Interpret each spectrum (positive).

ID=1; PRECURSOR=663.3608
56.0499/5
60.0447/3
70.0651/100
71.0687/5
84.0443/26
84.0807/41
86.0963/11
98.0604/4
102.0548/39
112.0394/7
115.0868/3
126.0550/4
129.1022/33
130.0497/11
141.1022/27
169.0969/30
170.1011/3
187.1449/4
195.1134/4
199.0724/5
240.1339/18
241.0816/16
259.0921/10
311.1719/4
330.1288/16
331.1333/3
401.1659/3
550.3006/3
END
By mass alone: 169.0969 C8H13N2O2+, 129.1022 C6H13N2O+, 102.0548 C4H8NO2+, 84.0807 C5H10N+, 70.0651 C4H8N+. Possible markers: 84.0807 (lysine or pipecolate immonium), 70.0651 (proline immonium). Ranked ion formulas (unconfirmed): C36H52N2NaO8+, score 0.09. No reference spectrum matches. tR 3.4 min.

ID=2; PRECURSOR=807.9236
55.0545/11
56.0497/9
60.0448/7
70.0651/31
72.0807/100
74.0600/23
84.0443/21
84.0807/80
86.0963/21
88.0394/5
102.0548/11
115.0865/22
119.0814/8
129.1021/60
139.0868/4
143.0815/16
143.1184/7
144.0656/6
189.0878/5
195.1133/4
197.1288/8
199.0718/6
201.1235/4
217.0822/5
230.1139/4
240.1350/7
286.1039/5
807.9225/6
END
By mass alone: 129.1021 C6H13N2O+, 84.0807 C5H10N+, 74.0600 C3H8NO+, 72.0807 C4H10N+, 70.0651 C4H8N+. Possible markers: 84.0807 (lysine or pipecolate immonium), 70.0651 (proline immonium). No formula scored well. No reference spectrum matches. tR 3.5 min.

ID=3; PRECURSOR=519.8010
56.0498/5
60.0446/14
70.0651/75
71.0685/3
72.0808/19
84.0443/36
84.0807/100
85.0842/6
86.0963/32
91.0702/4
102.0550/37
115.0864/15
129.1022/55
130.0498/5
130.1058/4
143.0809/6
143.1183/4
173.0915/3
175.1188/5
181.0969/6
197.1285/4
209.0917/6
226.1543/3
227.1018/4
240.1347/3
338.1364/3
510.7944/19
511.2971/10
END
By mass alone: 129.1022 C6H13N2O+, 102.0550 C4H8NO2+, 84.0807 C5H10N+, 84.0443 C4H6NO+, 70.0651 C4H8N+. Possible markers: 84.0807 (lysine or pipecolate immonium), 84.0443 (glutamate or glutamine fragment), 70.0651 (proline immonium). No formula scored well. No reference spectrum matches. tR 3.5 min.

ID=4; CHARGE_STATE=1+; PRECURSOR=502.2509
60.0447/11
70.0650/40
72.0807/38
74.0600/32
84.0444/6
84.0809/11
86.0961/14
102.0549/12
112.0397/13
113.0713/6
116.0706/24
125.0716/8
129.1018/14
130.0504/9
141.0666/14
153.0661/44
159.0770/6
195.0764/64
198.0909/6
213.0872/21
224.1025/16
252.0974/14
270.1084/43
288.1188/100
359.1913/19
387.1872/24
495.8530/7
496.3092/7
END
Main product ions: 288.1188 C11H18N3O6+, 195.0764 C9H11N2O3+, 153.0661 C7H9N2O2+. Tentative composition C21H36N5O9+. tR 3.7 min.

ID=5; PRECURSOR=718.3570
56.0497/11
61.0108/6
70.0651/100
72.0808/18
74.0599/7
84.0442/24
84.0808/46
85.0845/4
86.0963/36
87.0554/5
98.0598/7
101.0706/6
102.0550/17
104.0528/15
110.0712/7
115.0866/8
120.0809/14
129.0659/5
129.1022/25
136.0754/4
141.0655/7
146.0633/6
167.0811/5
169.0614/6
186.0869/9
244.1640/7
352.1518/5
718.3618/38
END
By mass alone: 129.1022 C6H13N2O+, 86.0963 C5H12N+, 84.0808 C5H10N+, 84.0442 C4H6NO+, 70.0651 C4H8N+. Possible markers: 86.0963 (leucine or isoleucine immonium), 84.0808 (lysine or pipecolate immonium), 84.0442 (glutamate or glutamine fragment). No formula scored well. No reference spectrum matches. tR 3.9 min.

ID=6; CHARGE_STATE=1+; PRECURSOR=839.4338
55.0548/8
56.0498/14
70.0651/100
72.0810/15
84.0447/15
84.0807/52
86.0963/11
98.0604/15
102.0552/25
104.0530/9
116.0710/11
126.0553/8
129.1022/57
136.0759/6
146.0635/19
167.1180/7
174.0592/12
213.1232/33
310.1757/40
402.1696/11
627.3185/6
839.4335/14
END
Likely formula C38H62N8O11S ([M+H]+, ion C38H63N8O11S+). Class: Carboxylic acids and derivatives. tR 4.0 min.
Chance of each structure for C38H62N8O11S [M+H]+: CSCCC(NC(C)=O)C(=O)NC(CCC(=O)O)C(=O)NC(C(=O)NC(CCCCN)C(=O)N1CCCC1C(=O)N1CCCC1C(=O)N1CCCC1C(=O)O)C(C)C (in silico): 0.17 | something else: 0.83

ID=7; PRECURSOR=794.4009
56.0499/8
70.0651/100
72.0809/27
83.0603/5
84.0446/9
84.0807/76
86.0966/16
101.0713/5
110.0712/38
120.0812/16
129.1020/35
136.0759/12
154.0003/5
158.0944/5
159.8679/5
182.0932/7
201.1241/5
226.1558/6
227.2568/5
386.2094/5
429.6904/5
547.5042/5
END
Likely formula C35H55N9O12 ([M+H]+, ion C35H56N9O12+). This scan alone may not settle the call. tR 4.1 min.

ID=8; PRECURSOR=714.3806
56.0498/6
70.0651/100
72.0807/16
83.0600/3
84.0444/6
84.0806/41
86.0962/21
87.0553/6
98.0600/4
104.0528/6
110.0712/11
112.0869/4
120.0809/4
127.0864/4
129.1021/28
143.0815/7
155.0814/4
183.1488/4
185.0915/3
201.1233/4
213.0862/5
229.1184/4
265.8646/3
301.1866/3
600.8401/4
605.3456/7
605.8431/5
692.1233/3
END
By mass alone: 129.1021 C6H13N2O+, 86.0962 C5H12N+, 84.0806 C5H10N+, 72.0807 C4H10N+, 70.0651 C4H8N+. Possible markers: 86.0962 (leucine or isoleucine immonium), 84.0806 (lysine or pipecolate immonium), 70.0651 (proline immonium). No formula scored well. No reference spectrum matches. tR 4.1 min.

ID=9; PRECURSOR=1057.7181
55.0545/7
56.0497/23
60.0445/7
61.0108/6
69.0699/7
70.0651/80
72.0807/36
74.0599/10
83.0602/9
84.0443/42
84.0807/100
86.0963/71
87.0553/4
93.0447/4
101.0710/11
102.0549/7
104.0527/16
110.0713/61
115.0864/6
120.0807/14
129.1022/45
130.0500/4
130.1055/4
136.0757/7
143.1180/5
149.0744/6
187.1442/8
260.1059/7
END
By mass alone: 129.1022 C6H13N2O+, 110.0713 C5H8N3+, 86.0963 C5H12N+, 84.0807 C5H10N+, 70.0651 C4H8N+. Possible markers: 110.0713 (histidine immonium), 86.0963 (leucine or isoleucine immonium), 84.0807 (lysine or pipecolate immonium). No formula scored well. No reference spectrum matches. tR 4.5 min.

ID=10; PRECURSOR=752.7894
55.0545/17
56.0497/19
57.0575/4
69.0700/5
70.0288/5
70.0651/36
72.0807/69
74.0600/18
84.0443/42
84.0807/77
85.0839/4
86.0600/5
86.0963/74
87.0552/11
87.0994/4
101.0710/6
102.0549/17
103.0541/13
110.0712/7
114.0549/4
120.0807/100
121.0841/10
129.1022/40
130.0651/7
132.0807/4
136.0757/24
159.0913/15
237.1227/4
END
By mass alone: 120.0807 C8H10N+, 86.0963 C5H12N+, 84.0807 C5H10N+, 84.0443 C4H6NO+, 72.0807 C4H10N+. Possible markers: 120.0807 (phenylalanine immonium), 86.0963 (leucine or isoleucine immonium), 84.0807 (lysine or pipecolate immonium). No formula scored well. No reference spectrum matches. tR 4.6 min.

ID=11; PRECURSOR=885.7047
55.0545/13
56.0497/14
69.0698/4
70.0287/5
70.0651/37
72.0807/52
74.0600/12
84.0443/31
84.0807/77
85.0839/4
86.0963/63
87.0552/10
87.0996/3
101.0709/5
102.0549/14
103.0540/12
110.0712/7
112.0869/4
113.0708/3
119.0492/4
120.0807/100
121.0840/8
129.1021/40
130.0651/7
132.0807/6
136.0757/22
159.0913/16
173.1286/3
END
By mass alone: 129.1021 C6H13N2O+, 120.0807 C8H10N+, 86.0963 C5H12N+, 84.0807 C5H10N+, 72.0807 C4H10N+. Possible markers: 120.0807 (phenylalanine immonium), 86.0963 (leucine or isoleucine immonium), 84.0807 (lysine or pipecolate immonium). No formula scored well. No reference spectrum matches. tR 4.6 min.

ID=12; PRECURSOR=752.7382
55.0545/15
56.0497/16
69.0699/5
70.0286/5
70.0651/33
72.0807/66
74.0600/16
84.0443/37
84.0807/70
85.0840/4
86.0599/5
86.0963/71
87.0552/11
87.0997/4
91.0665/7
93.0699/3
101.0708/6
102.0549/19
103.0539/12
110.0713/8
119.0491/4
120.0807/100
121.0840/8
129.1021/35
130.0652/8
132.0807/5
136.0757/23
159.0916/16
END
By mass alone: 120.0807 C8H10N+, 86.0963 C5H12N+, 84.0807 C5H10N+, 84.0443 C4H6NO+, 72.0807 C4H10N+. Possible markers: 120.0807 (phenylalanine immonium), 86.0963 (leucine or isoleucine immonium), 84.0807 (lysine or pipecolate immonium). No formula scored well. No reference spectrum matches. tR 4.7 min.

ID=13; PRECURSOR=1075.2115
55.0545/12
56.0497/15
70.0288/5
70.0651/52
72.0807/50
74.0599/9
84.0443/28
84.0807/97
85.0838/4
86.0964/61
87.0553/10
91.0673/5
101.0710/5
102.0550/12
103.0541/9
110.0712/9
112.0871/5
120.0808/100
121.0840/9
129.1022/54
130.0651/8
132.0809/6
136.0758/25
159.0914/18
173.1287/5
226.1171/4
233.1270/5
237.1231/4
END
By mass alone: 129.1022 C6H13N2O+, 120.0808 C8H10N+, 86.0964 C5H12N+, 84.0807 C5H10N+, 70.0651 C4H8N+. Possible markers: 120.0808 (phenylalanine immonium), 86.0964 (leucine or isoleucine immonium), 84.0807 (lysine or pipecolate immonium). No formula scored well. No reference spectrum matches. tR 4.7 min.

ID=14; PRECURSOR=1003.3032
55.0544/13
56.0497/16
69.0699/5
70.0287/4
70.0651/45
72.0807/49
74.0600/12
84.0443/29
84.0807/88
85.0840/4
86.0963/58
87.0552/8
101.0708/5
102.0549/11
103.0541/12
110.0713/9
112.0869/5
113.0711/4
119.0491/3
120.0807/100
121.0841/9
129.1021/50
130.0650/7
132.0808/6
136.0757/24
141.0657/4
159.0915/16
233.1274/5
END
By mass alone: 129.1021 C6H13N2O+, 120.0807 C8H10N+, 86.0963 C5H12N+, 84.0807 C5H10N+, 72.0807 C4H10N+. Possible markers: 120.0807 (phenylalanine immonium), 86.0963 (leucine or isoleucine immonium), 84.0807 (lysine or pipecolate immonium). No formula scored well. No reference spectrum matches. tR 4.7 min.

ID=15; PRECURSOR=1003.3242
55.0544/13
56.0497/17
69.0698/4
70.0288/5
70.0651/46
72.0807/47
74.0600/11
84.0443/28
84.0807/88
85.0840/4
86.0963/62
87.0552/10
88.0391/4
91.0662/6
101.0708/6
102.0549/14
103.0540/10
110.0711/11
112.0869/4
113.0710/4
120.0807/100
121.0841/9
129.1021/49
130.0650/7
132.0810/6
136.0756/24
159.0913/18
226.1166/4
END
By mass alone: 129.1021 C6H13N2O+, 120.0807 C8H10N+, 86.0963 C5H12N+, 84.0807 C5H10N+, 72.0807 C4H10N+. Possible markers: 120.0807 (phenylalanine immonium), 86.0963 (leucine or isoleucine immonium), 84.0807 (lysine or pipecolate immonium). No formula scored well. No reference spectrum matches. tR 4.7 min.

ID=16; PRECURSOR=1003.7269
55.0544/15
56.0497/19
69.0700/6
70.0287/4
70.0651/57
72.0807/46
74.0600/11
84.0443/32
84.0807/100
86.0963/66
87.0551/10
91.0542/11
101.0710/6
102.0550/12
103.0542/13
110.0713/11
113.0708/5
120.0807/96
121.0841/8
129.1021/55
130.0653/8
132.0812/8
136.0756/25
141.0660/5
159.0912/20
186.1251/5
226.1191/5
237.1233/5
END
By mass alone: 129.1021 C6H13N2O+, 120.0807 C8H10N+, 86.0963 C5H12N+, 84.0807 C5H10N+, 70.0651 C4H8N+. Possible markers: 120.0807 (phenylalanine immonium), 86.0963 (leucine or isoleucine immonium), 84.0807 (lysine or pipecolate immonium). No formula scored well. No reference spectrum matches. tR 4.8 min.

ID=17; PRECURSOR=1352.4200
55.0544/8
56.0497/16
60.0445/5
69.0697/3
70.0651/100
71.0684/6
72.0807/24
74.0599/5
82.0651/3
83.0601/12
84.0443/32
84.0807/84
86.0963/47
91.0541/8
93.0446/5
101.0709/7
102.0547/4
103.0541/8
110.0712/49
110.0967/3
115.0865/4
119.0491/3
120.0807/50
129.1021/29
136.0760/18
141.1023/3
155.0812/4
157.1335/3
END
By mass alone: 120.0807 C8H10N+, 110.0712 C5H8N3+, 86.0963 C5H12N+, 84.0807 C5H10N+, 70.0651 C4H8N+. Possible markers: 120.0807 (phenylalanine immonium), 110.0712 (histidine immonium), 86.0963 (leucine or isoleucine immonium). No formula scored well. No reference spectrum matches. tR 4.8 min.

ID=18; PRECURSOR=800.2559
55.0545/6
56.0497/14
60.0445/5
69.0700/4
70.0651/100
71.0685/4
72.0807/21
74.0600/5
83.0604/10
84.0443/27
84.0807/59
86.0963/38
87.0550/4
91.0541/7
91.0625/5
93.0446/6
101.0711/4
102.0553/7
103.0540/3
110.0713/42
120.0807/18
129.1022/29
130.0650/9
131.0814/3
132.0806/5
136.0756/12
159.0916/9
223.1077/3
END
By mass alone: 129.1022 C6H13N2O+, 110.0713 C5H8N3+, 86.0963 C5H12N+, 84.0807 C5H10N+, 70.0651 C4H8N+. Possible markers: 110.0713 (histidine immonium), 86.0963 (leucine or isoleucine immonium), 84.0807 (lysine or pipecolate immonium). No formula scored well. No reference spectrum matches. tR 4.9 min.

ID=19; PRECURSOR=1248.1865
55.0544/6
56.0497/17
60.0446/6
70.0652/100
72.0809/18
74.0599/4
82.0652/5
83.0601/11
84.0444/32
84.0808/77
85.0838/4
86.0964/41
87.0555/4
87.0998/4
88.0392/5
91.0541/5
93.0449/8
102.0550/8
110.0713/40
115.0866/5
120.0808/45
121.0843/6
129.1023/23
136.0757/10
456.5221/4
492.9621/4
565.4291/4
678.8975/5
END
By mass alone: 120.0808 C8H10N+, 110.0713 C5H8N3+, 86.0964 C5H12N+, 84.0808 C5H10N+, 70.0652 C4H8N+. Possible markers: 120.0808 (phenylalanine immonium), 110.0713 (histidine immonium), 86.0964 (leucine or isoleucine immonium). No formula scored well. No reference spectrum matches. tR 4.9 min.

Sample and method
Species: Mus musculus
MS platform: Q Exactive
Extract: 70% methanol
Material: ileum
Dataset: BAAT knockout mouse metabolome
